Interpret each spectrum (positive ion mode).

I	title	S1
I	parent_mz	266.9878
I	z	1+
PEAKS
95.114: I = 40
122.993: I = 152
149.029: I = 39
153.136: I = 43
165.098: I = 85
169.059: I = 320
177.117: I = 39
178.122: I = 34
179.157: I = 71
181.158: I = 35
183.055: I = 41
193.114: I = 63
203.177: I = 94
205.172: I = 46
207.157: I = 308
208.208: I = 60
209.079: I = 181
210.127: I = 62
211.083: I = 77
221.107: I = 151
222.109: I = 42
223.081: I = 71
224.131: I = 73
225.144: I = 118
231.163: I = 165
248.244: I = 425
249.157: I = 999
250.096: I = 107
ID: Reads as inorganic or metal-containing ion. This scan alone may not settle the call. (p = 0.78). Retention time: 4629 s.

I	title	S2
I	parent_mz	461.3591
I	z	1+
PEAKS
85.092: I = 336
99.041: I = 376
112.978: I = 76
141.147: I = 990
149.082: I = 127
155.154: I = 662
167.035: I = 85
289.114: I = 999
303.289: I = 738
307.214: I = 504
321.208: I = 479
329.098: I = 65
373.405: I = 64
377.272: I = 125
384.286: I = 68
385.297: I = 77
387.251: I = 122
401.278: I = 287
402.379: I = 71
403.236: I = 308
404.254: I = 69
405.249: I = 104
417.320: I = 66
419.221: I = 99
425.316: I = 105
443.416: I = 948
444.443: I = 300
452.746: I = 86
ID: Tentative composition C29H49O4+. Much of the strong signal is not assigned to this ion. Retention time: 4605 s.

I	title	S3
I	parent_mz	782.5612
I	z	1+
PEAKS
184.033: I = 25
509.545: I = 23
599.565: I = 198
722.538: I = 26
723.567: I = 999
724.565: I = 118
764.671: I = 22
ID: The ion is C42H82NNaO8P+. This scan alone may not settle the call. Retention time: 4633 s.

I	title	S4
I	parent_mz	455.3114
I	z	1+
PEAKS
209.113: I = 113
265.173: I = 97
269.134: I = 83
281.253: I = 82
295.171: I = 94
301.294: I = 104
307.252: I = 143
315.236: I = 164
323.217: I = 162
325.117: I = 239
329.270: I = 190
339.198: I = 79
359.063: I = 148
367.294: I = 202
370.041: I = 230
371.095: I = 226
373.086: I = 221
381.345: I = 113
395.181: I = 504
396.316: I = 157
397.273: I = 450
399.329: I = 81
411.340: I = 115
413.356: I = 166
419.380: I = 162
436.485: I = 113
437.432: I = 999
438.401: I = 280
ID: Tentative composition C27H44NaO4+. Another ion of the same compound would help confirm this. Retention time: 4669 s.

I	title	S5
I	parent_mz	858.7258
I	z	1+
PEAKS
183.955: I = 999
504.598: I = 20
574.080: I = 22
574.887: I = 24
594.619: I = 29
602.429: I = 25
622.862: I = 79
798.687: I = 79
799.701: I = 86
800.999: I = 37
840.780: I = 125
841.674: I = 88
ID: Tentative composition C50H101NO7P+. Another ion of the same compound would help confirm this. Retention time: 4603 s.

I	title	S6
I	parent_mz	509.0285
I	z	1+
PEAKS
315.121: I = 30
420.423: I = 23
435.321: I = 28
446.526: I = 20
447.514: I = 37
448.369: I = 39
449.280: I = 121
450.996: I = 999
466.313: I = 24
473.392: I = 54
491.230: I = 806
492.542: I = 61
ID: Reads as inorganic or metal-containing ion. This scan alone may not settle the call. (p = 0.78). Retention time: 4601 s.

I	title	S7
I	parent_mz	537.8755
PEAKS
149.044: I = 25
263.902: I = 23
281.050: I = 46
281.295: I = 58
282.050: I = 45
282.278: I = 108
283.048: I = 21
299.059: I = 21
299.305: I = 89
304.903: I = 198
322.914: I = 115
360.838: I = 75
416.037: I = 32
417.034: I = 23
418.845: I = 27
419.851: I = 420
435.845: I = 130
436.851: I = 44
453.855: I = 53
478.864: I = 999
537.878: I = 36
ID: Reads as inorganic or metal-containing ion. (p = 0.80). Retention time: 4648 s.

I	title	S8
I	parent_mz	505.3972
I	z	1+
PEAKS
223.095: I = 32
261.131: I = 36
305.245: I = 34
343.286: I = 37
347.185: I = 36
349.374: I = 36
359.239: I = 42
387.159: I = 35
389.315: I = 40 = C24H41N2O2+
413.211: I = 40
417.172: I = 103
420.504: I = 100
431.304: I = 88
443.397: I = 75
445.337: I = 253
446.350: I = 107 = C27H46N2O3+•
447.336: I = 210
459.454: I = 41
461.350: I = 78
463.261: I = 51
469.295: I = 52
470.368: I = 40
473.367: I = 34
477.549: I = 34
478.237: I = 35
487.389: I = 999 = C30H51N2O3+ (loss of H2O)
488.434: I = 282
497.120: I = 156
ID: Tentative composition C30H53N2O4+. (p = 0.80). Retention time: 4628 s.

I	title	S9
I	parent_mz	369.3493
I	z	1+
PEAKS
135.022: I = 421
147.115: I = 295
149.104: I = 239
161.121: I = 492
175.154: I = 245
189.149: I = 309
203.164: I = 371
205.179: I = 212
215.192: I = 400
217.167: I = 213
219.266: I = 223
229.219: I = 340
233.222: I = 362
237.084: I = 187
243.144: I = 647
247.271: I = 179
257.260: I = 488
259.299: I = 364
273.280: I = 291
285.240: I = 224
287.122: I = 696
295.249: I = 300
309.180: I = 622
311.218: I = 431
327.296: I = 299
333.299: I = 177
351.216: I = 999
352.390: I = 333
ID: The ion is C27H45+. This scan alone may not settle the call. Much of the strong signal is not assigned to this ion. Retention time: 4614 s.

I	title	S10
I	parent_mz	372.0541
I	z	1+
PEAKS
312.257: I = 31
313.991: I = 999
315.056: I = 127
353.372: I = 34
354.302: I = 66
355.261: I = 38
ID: Reads as inorganic or metal-containing ion. This scan alone may not settle the call. (p = 0.78). Retention time: 4616 s.

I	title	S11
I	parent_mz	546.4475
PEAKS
403.030: I = 65
416.464: I = 30
447.393: I = 192
450.925: I = 34
458.312: I = 60
459.412: I = 65
460.879: I = 64
462.343: I = 33
475.247: I = 44
483.566: I = 37
484.658: I = 29
485.684: I = 36
486.335: I = 158
487.236: I = 110
488.290: I = 145
489.187: I = 81
500.486: I = 36
501.387: I = 55
502.534: I = 37
503.363: I = 56
504.290: I = 30
505.347: I = 45
511.296: I = 71
527.782: I = 75
528.527: I = 367
529.448: I = 999 = C34H59NO3+•
530.620: I = 38
537.623: I = 43
ID: Tentative composition C34H60NO4+. (p = 0.55). Retention time: 4648 s.

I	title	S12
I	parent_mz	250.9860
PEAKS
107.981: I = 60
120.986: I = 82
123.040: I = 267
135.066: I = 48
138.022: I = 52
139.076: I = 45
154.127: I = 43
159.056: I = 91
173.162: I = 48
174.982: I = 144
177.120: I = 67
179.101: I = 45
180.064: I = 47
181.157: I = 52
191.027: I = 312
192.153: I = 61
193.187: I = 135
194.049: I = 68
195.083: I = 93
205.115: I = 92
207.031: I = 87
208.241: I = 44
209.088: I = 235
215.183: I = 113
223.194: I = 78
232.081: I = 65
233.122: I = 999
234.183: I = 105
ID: Reads as inorganic or metal-containing ion. This scan alone may not settle the call. (p = 0.78). Retention time: 4638 s.

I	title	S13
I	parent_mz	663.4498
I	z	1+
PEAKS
439.202: I = 135 = C26H32O4P+
495.264: I = 999 = C30H40O4P+
551.326: I = 720 = C34H48O4P+
607.389: I = 203 = C38H56O4P+ (loss of C4H8)
663.454: I = 21 = C42H64O4P+ (precursor)
ID: Tentatively Tris(2,4-di-tert-butylphenyl)phosphate, CC(C)(C)c1ccc(OP(=O)(Oc2ccc(C(C)(C)C)cc2C(C)(C)C)Oc2ccc(C(C)(C)C)cc2C(C)(C)C)c(C(C)(C)C)c1 (C42H63O4P, [M+H]+). Class: Organic phosphoric acids and derivatives. (p = 0.54). Retention time: 4662 s.
Chance of each structure for C42H63O4P [M+H]+: Tris(2,4-di-tert-butylphenyl)phosphate, CC(C)(C)c1ccc(OP(=O)(Oc2ccc(C(C)(C)C)cc2C(C)(C)C)Oc2ccc(C(C)(C)C)cc2C(C)(C)C)c(C(C)(C)C)c1 (0.54) | tris(3,5-ditert-butylphenyl) phosphate, CC(C)(C)c1cc(OP(=O)(Oc2cc(C(C)(C)C)cc(C(C)(C)C)c2)Oc2cc(C(C)(C)C)cc(C(C)(C)C)c2)cc(C(C)(C)C)c1 (0.04) | not listed (0.42)

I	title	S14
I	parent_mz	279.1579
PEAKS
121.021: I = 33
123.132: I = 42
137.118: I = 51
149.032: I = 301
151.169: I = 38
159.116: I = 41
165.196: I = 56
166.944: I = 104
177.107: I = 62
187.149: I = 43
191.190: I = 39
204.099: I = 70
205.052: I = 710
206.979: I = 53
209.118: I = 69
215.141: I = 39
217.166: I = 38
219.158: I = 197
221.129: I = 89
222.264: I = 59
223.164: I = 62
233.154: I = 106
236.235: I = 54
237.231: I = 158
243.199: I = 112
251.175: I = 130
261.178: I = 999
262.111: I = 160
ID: Tentative composition C16H23O4+. This scan alone may not settle the call. Much of the strong signal is not assigned to this ion. Retention time: 4652 s.

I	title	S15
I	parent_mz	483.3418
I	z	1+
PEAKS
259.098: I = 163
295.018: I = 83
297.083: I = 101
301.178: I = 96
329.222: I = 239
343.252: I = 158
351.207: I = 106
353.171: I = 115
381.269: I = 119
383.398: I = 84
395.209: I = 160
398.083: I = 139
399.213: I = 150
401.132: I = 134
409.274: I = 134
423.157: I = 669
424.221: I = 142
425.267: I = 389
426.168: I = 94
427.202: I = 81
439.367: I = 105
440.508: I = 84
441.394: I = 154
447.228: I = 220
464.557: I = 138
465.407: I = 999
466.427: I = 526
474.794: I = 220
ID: Tentative composition C29H48NaO4+. Another ion of the same compound would help confirm this. Retention time: 4641 s.

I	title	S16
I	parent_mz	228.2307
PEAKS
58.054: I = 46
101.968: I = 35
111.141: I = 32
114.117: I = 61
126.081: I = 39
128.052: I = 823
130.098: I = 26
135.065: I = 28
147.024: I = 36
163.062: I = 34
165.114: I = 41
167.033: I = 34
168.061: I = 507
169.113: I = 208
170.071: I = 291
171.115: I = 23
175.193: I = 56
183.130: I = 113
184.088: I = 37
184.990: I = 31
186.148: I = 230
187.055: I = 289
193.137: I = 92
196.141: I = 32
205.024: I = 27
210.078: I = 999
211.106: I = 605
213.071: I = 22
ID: Tentative composition C14H30NO+. This scan alone may not settle the call. Much of the strong signal is not assigned to this ion. Retention time: 4670 s.

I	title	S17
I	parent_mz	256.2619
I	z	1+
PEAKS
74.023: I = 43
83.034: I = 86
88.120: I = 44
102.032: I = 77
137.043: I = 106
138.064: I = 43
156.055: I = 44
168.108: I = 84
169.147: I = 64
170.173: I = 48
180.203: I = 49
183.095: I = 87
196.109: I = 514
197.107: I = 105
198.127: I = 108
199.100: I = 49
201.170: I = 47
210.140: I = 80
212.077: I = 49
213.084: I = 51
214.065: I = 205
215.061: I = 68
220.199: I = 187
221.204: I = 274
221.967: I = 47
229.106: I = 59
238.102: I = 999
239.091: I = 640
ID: Tentative composition C16H34NO+. Much of the strong signal is not assigned to this ion. Retention time: 4666 s.

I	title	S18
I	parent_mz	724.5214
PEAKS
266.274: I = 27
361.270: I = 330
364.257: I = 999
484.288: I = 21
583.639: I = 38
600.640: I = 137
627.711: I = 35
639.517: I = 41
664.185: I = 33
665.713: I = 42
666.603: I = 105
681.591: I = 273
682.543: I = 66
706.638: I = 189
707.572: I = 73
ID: Tentative composition C41H75NO7P+. Much of the strong signal is not assigned to this ion. Retention time: 4640 s.

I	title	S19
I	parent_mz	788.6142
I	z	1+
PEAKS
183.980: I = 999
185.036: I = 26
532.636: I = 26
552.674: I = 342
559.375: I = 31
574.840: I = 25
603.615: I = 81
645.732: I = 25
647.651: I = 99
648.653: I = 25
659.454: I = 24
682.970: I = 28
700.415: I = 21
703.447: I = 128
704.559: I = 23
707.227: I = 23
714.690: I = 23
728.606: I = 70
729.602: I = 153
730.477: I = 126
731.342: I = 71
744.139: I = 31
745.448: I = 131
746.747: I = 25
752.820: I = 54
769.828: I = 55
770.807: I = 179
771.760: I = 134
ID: A weak lead: PC 36:1, C44H86NO8P, [M+H]+. This scan alone may not settle the call. (p = 0.57). Retention time: 4646 s.

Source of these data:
Organism or sample type: Homo sapiens
MS platform: LTQ Orbitrap Velos
Material: Calu-3 2B4 cells
Method: lipidomics, positive mode
Treatment: mock infection
Time: 7 hours
Dataset: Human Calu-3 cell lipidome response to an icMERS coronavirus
